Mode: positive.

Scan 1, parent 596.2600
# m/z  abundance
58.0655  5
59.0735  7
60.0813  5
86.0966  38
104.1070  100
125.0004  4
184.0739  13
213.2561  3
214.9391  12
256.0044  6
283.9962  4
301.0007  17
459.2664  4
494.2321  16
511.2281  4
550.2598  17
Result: Low-mass fragments fit 104.1070 C5H14NO+, 86.0966 C5H12N+, 60.0813 C3H10N+. Often a marker: 104.1070 (choline); isomers are possible. Eluted at 6.2 min.

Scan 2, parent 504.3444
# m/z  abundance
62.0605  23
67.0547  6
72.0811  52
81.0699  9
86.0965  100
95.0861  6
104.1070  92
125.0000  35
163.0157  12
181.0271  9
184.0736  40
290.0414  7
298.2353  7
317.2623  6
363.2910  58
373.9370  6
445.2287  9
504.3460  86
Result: Likely formula C26H52NO7P ([M+H-H2O]+, ion C26H51NO6P+). Class: Glycerophospholipids. Confidence 0.78. Eluted at 6.3 min.
Peak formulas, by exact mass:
  62.0605: C2H8NO+
  67.0547: C5H7+
  72.0811: C4H10N+
  81.0699: C6H9+
  86.0965: C5H12N+
  95.0861: C7H11+
  104.1070: C5H14NO+
  125.0000: C2H6O4P+
  163.0157: C5H8O4P+
  181.0271: C5H10O5P+
  184.0736: C5H15NO4P+
  363.2910: C23H39O3+
  504.3460: precursor

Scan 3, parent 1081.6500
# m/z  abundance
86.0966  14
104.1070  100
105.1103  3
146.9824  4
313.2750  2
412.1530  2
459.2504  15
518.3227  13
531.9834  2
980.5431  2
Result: Low-mass fragments fit 104.1070 C5H14NO+, 86.0966 C5H12N+. Often a marker: 104.1070 (choline); isomers are possible. Eluted at 6.3 min.

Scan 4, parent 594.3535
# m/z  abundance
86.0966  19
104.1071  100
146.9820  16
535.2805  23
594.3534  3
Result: Tentatively the lipid LPC 22:4 (C30H54NO7P, [M+Na]+). Confidence 0.62. Eluted at 6.5 min.
Peak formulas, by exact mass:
  86.0966: C5H12N+
  104.1071: C5H14NO+
  146.9820: C2H5NaO4P+
  535.2805: C27H45NaO7P+ (loss of C3H9N)
  594.3534: precursor

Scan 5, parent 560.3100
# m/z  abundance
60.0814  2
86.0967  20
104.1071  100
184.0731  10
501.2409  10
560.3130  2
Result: Likely the lipid LPC 18:1 (C26H52NO7P, [M+K]+). Confidence 0.88. Eluted at 6.4 min.
Peak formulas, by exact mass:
  86.0967: C5H12N+
  104.1071: C5H14NO+
  560.3130: precursor

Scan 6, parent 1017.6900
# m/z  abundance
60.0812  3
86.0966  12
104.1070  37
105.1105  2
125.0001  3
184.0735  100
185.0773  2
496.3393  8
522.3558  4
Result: Low-mass fragments fit 104.1070 C5H14NO+, 86.0966 C5H12N+. Often a marker: 104.1070 (choline); isomers are possible. Eluted at 6.3 min.

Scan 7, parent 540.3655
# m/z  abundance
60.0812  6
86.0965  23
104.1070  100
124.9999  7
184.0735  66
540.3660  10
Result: Likely formula C26H54NO8P ([M+H]+, ion C26H55NO8P+). Class: Glycerophospholipids. Confidence 0.95. Eluted at 6.3 min.
Peak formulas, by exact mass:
  60.0812: C3H10N+
  86.0965: C5H12N+
  104.1070: C5H14NO+
  124.9999: C2H6O4P+
  184.0735: C5H15NO4P+
  540.3660: precursor

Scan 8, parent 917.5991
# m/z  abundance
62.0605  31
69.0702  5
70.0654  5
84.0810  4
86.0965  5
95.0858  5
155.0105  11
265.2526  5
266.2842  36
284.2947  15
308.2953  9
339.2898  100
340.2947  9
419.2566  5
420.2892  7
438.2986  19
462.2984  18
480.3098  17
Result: Best ion formula, uncertain: C44H91N2O13P2+. Another ion of the same compound would help confirm this. Confidence 0.66. Eluted at 6.3 min.
Peak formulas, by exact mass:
  62.0605: C2H8NO+
  69.0702: C5H9+
  70.0654: C4H8N+
  84.0810: C5H10N+
  86.0965: C5H12N+
  95.0858: C7H11+
  155.0105: C3H8O5P+
  265.2526: C18H33O+
  266.2842: C18H36N+
  284.2947: C18H38NO+
  308.2953: C20H38NO+
  339.2898: C21H39O3+
  419.2566: C21H40O6P+
  438.2986: C21H45NO6P+
  462.2984: C23H45NO6P+

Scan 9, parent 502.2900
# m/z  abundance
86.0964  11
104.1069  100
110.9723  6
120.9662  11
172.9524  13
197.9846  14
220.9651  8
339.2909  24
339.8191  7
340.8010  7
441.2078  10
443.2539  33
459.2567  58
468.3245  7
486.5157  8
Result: Likely formula C23H46NO7P ([M+Na]+, ion C23H46NNaO7P+). Class: Glycerophospholipids. This scan alone may not settle the call. Confidence 0.91. Eluted at 6.6 min.
Peak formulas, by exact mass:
  86.0964: C5H12N+
  104.1069: C5H14NO+
  339.2909: C21H39O3+
  443.2539: C21H41NaO6P+ (loss of C2H5NO)

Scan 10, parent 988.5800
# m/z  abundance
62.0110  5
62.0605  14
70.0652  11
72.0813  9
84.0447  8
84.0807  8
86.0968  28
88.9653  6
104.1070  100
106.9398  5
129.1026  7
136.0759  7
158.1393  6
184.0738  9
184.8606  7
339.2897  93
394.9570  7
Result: Low-mass fragments fit 136.0759 C8H10NO+, 129.1026 C6H13N2O+, 104.1070 C5H14NO+, 86.0968 C5H12N+, 84.0807 C5H10N+, 84.0447 C4H6NO+, 72.0813 C4H10N+, 70.0652 C4H8N+, 62.0605 C2H8NO+. Often a marker: 104.1070 (choline); isomers are possible. Eluted at 6.3 min.

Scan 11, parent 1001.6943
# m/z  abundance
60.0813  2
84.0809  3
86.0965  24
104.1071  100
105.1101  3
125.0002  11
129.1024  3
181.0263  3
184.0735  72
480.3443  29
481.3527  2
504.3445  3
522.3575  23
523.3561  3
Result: Low-mass fragments fit 104.1071 C5H14NO+, 86.0965 C5H12N+. Often a marker: 104.1071 (choline); isomers are possible. Eluted at 6.4 min.

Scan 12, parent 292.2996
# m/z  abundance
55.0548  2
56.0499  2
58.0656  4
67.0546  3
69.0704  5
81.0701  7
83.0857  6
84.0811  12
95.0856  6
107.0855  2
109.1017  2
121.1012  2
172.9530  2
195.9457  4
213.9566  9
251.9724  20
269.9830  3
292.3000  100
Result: Best ion formula, uncertain: C20H38N+. This scan alone may not settle the call. Confidence 0.75. Eluted at 6.5 min.
Peak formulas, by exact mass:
  55.0548: C4H7+
  56.0499: C3H6N+
  58.0656: C3H8N+
  67.0546: C5H7+
  69.0704: C5H9+
  81.0701: C6H9+
  83.0857: C6H11+
  84.0811: C5H10N+
  95.0856: C7H11+
  107.0855: C8H11+
  109.1017: C8H13+
  121.1012: C9H13+
  292.3000: precursor

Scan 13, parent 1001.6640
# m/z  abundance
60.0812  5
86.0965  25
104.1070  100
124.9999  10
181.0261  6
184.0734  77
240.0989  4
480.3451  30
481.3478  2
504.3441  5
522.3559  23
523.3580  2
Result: Low-mass fragments fit 104.1070 C5H14NO+, 86.0965 C5H12N+. Often a marker: 104.1070 (choline); isomers are possible. Eluted at 6.4 min.

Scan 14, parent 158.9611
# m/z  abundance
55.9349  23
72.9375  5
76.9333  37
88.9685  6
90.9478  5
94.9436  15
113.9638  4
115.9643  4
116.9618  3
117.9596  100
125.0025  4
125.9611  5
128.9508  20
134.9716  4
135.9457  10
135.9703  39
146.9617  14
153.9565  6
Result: Reads as calcium adduct ion (CaC4H2NO2Na+). Confidence 0.69. Eluted at 6.5 min.

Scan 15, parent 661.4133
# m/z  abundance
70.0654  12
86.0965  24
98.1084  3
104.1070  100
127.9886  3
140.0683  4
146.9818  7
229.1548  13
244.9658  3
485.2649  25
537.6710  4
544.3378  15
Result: Low-mass fragments fit 104.1070 C5H14NO+, 86.0965 C5H12N+, 70.0654 C4H8N+. Often a marker: 104.1070 (choline), 86.0965 (leucine or isoleucine immonium); isomers are possible. Eluted at 6.4 min.

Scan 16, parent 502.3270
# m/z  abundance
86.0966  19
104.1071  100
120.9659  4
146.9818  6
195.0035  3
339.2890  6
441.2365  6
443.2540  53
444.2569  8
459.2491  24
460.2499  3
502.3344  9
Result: Likely formula C24H50NO6P ([M+Na]+, ion C24H50NNaO6P+). Class: Glycerophospholipids. Confidence 0.99. Eluted at 6.4 min.
Peak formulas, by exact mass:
  86.0966: C5H12N+
  104.1071: C5H14NO+
  146.9818: C2H5NaO4P+
  339.2890: C21H39O3+
  443.2540: C21H41NaO6P+ (loss of C3H9N)

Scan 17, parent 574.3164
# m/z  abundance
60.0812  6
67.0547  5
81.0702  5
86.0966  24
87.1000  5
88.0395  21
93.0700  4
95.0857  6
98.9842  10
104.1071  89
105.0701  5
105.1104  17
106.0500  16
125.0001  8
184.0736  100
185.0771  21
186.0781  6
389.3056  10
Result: Likely the lipid LPS 22:4 (C28H48NO9P, [M+H]+). Confidence 0.72. Eluted at 6.5 min.
Peak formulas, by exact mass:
  60.0812: C3H10N+
  67.0547: C5H7+
  81.0702: C6H9+
  86.0966: C5H12N+
  88.0395: C3H6NO2+
  93.0700: C7H9+
  95.0857: C7H11+
  98.9842: H4O4P+
  104.1071: C5H14NO+
  105.0701: C8H9+
  106.0500: C3H8NO3+
  125.0001: C2H6O4P+
  184.0736: C5H15NO4P+
  389.3056: C25H41O3+

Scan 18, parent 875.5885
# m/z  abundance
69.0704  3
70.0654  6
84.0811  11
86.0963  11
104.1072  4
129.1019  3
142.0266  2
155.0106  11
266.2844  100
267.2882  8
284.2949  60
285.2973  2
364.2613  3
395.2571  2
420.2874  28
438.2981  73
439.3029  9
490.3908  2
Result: Best ion formula, uncertain: C42H89N2O12P2+. Confidence 0.58. Eluted at 6.4 min.
Peak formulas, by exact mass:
  70.0654: C4H8N+
  84.0811: C5H10N+
  86.0963: C5H12N+
  155.0106: C3H8O5P+
  266.2844: C18H36N+
  284.2949: C18H38NO+
  420.2874: C21H43NO5P+
  438.2981: C21H45NO6P+

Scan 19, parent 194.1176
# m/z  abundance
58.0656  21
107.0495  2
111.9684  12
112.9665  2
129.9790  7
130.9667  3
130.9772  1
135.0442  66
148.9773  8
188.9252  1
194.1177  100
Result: Composition C11H16NO2+; not identified further. This scan alone may not settle the call. Confidence 0.98. Eluted at 6.4 min.
Peak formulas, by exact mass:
  58.0656: C3H8N+
  135.0442: C8H7O2+ (loss of C3H9N)
  194.1177: precursor
Structure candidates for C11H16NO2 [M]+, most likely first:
  (4-carboxyphenyl)methyl-trimethylazanium, C[N+](C)(C)Cc1ccc(C(=O)O)cc1 (0.34)
  something else (0.66)

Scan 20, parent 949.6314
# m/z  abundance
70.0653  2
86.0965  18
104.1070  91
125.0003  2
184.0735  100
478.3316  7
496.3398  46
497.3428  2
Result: Low-mass fragments fit 104.1070 C5H14NO+, 86.0965 C5H12N+. Often a marker: 104.1070 (choline); isomers are possible. Eluted at 6.2 min.

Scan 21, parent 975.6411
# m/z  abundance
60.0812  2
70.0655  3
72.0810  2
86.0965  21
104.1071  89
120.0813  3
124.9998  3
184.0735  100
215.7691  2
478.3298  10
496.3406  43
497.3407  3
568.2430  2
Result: Low-mass fragments fit 104.1071 C5H14NO+, 86.0965 C5H12N+. Often a marker: 104.1071 (choline); isomers are possible. Eluted at 6.3 min.

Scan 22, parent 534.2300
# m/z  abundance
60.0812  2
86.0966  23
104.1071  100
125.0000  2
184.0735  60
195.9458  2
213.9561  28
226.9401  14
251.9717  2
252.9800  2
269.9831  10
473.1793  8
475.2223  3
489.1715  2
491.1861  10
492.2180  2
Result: Low-mass fragments fit 104.1071 C5H14NO+, 86.0966 C5H12N+. Often a marker: 104.1071 (choline); isomers are possible. Eluted at 6.3 min.

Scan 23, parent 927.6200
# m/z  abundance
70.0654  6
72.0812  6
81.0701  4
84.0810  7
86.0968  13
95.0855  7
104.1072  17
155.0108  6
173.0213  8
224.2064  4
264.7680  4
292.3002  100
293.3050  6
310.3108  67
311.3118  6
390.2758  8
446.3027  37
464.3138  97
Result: Best ion formula, uncertain: C46H93N2O12P2+. Confidence 0.54. Eluted at 6.5 min.
Peak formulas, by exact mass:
  70.0654: C4H8N+
  72.0812: C4H10N+
  81.0701: C6H9+
  84.0810: C5H10N+
  86.0968: C5H12N+
  95.0855: C7H11+
  104.1072: C5H14NO+
  155.0108: C3H8O5P+
  173.0213: C3H10O6P+
  292.3002: C20H38N+
  310.3108: C20H40NO+
  390.2758: C20H41NO4P+
  446.3027: C23H45NO5P+
  464.3138: C23H47NO6P+

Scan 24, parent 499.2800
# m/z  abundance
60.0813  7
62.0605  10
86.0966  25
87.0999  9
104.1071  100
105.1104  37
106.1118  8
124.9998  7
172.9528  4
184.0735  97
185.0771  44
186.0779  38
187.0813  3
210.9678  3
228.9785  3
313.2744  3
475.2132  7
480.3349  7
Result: Low-mass fragments fit 104.1071 C5H14NO+, 86.0966 C5H12N+, 62.0605 C2H8NO+, 60.0813 C3H10N+. Often a marker: 104.1071 (choline); isomers are possible. Eluted at 6.3 min.

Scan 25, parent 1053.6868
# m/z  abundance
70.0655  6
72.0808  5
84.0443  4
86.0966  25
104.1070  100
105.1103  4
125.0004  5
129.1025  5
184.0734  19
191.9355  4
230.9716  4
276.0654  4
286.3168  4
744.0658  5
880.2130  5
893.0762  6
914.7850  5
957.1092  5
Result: Low-mass fragments fit 104.1070 C5H14NO+, 86.0966 C5H12N+, 70.0655 C4H8N+. Often a marker: 104.1070 (choline); isomers are possible. Eluted at 6.5 min.

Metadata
Source: Mus musculus
Instrument: Q Exactive
Sample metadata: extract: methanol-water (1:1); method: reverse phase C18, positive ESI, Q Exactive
Data set: ABX 3D Mouse Plates 1-16
Repository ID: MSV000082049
